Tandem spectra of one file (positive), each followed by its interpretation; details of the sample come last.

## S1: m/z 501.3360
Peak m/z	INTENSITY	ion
121.0976	14	C4H13N2O2+
126.0206	59
133.1025	8
135.1158	14	C10H15+
148.0053	8	C4H6NO3S+
149.1333	13
159.1127	19	C7H15N2O2+
170.0579	16
177.1275	19	C12H17O+
177.1616	10
199.1565	12
208.0612	31
213.1627	14	C16H21+
217.1686	8	C14H21N2+
217.1929	13
231.1656	10
241.1927	12
290.1378	8
304.1406	9
323.2733	58	C24H35+
324.2786	23
341.2847	64	C21H41OS+
342.2830	12	C20H40NOS+
358.2076	8
384.2173	8	C20H34NO4S+
466.2971	100	C26H44NO4S+
467.3026	19
468.2995	10
-> [M+NH4]+ of C26H45NO5S; a weak lead is Taurolithocholic acid, CC(CCC(=O)NCCS(=O)(=O)O)C1CCC2C3CCC4CC(O)CCC4(C)C3CCC12C or something close to it. Estimated probability 0.63. Elutes at 503 s.

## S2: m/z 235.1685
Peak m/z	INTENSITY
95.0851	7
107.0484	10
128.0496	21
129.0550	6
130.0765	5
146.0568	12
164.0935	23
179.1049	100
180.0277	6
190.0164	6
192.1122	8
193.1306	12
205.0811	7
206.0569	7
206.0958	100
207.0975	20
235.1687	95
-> Ion formula probably C15H23O2+. Elutes at 507 s.

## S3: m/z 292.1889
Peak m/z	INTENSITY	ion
102.0556	4
103.0526	11
120.0804	100	C8H10N+
125.0683	8
130.0649	16	C9H8N+
131.0482	5	C9H7O+
143.0497	5
158.0594	27	C10H8NO+
161.0920	7
166.0822	26
175.0926	4
177.9941	9
201.1017	13
202.0935	6
202.1225	4	C13H16NO+
217.0513	5
229.0397	4
247.1104	9
249.1556	7
265.9788	4
273.0663	4
-> Likely formula C17H25NO3 ([M+H]+, ion C17H26NO3+). Likely class: Carboxylic acids and derivatives. A better scan would help confirm this. Estimated probability 0.93. Elutes at 510 s.
Candidates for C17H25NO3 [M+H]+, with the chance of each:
  Phe-C8:0, CCCCCCCC(=O)NC(Cc1ccccc1)C(=O)O (0.10)
  something else (0.90)

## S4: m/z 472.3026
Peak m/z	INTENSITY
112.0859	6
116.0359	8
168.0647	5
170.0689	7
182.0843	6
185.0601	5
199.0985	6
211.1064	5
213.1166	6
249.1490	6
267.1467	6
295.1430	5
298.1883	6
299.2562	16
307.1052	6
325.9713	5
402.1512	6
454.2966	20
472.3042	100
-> Ion formula probably C26H43NNaO5+. A better scan would help confirm this. Elutes at 513 s.

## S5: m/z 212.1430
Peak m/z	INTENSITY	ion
98.0551	6
112.0774	4
114.0924	7
120.0800	91	C8H10N+
121.0861	8
134.0976	9
135.0997	7
138.1295	5
153.0709	5
154.0758	4
168.0818	5
168.1072	8
169.0866	15
170.0957	54	C12H12N+
171.1003	13
197.1037	3
212.1419	100	precursor
-> [M+H]+ of C15H17N; best candidate, uncertain: N-phenyl-4-propan-2-ylaniline, CC(C)c1ccc(Nc2ccccc2)cc1. Likely class: Benzene and substituted derivatives. A better scan would help confirm this. Estimated probability 0.51. Elutes at 528 s.
Candidates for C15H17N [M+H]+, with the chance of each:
  N-phenyl-4-propan-2-ylaniline, CC(C)c1ccc(Nc2ccccc2)cc1 (0.51)
  something else (0.49)

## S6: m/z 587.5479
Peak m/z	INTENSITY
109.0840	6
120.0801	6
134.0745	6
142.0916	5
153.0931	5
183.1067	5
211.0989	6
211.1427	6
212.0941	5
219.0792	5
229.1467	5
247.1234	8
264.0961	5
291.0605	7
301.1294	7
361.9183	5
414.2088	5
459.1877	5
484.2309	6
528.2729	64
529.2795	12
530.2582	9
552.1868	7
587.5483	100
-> Ion formula probably C36H72N2NaO2+. This ion alone may not settle the call. Elutes at 529 s.

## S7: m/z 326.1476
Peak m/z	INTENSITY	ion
109.1059	3
117.0680	4
155.0284	3
167.0608	20
168.0654	5
169.0726	3
179.0815	4	C9H11N2O2+
185.0700	100	C11H9N2O+
186.0734	13
194.0735	4
194.1192	3
213.0643	40	C12H9N2O2+
214.0712	11
224.0863	5
280.1443	52	C17H18N3O+
281.1450	9
310.2972	3
-> [M+H]+ of C18H19N3O3; a weak lead is CC(C)CC(NC(=O)c1cc2c(cn1)[nH]c1ccccc12)C(=O)O or something close to it. Estimated probability 0.51. Elutes at 533 s.
Candidates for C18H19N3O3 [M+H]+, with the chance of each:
  CC(C)CC(NC(=O)c1cc2c(cn1)[nH]c1ccccc12)C(=O)O (0.51)
  CCC(C)C(NC(=O)c1cc2c(cn1)[nH]c1ccccc12)C(=O)O (0.07)
  something else (0.42)

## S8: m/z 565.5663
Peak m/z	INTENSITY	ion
136.0761	3
167.0940	3
175.1092	3
195.1073	3
213.0743	3
217.1509	3
220.0631	3
229.1555	5
230.1659	4
281.2928	8	C18H37N2+
282.2771	100	C18H36NO+
283.2816	9
298.1858	4
299.3074	11
300.3027	4
309.3243	10	C20H41N2+
310.3104	84	C20H40NO+
311.3136	17
326.1770	4
327.3334	4
327.3671	4
328.3457	3
341.2086	3
381.2864	4
480.1812	3
506.2920	4
519.2617	4
563.3555	5
-> Likely N-[2-(hexadecanoylamino)ethyl]octadecanamide, CCCCCCCCCCCCCCCCCC(=O)NCCNC(=O)CCCCCCCCCCCCCCC or a close isomer (C36H72N2O2, [M+H]+). Likely class: Fatty Acyls. A better scan would help confirm this. Estimated probability 0.74. Elutes at 535 s.
Candidates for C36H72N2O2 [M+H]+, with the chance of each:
  N-[2-(hexadecanoylamino)ethyl]octadecanamide, CCCCCCCCCCCCCCCCCC(=O)NCCNC(=O)CCCCCCCCCCCCCCC (0.74)
  something else (0.26)

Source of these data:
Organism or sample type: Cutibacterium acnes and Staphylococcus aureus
Instrument: maXis
Study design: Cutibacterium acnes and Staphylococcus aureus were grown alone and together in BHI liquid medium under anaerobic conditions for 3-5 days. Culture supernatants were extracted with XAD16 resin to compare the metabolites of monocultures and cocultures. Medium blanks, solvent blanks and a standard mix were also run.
Treatment: coculture
Material: culture supernatant XAD16 extract
Strain: KPA171202 and JE2
Setting: anaerobic culture
Medium: BHI liquid medium
Method: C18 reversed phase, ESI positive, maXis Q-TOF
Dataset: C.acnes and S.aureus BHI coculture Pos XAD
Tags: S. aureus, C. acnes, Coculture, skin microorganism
